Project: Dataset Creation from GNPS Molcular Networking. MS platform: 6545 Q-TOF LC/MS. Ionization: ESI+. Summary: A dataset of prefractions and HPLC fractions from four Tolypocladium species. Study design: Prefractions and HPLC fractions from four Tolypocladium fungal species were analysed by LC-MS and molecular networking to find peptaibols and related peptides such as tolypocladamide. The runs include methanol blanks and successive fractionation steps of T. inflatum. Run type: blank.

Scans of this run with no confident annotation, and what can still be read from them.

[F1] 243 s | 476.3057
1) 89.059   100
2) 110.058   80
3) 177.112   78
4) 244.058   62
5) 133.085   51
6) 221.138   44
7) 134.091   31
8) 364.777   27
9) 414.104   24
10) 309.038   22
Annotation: Likely decaethylene glycol, OCCOCCOCCOCCOCCOCCOCCOCCOCCOCCO (C20H42O11, [M+NH4]+).
Possible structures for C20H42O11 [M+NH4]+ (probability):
  decaethylene glycol, OCCOCCOCCOCCOCCOCCOCCOCCOCCOCCO (0.83)
  something else (0.17)
Fragment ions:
  89.059 C4H9O2+
  133.085 C6H13O3+
  177.112 C8H17O4+
  221.138 C10H21O5+

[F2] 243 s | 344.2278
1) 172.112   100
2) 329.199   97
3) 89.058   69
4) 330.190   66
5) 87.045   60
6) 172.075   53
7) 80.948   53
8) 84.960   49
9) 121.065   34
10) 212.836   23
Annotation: Ion formula probably C14H34NO8+. Much of the strong signal is not assigned to this ion.

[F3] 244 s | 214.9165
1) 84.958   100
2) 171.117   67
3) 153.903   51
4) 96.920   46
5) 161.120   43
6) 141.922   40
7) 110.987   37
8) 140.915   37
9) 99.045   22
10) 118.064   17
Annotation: Likely inorganic or metal-containing ion.
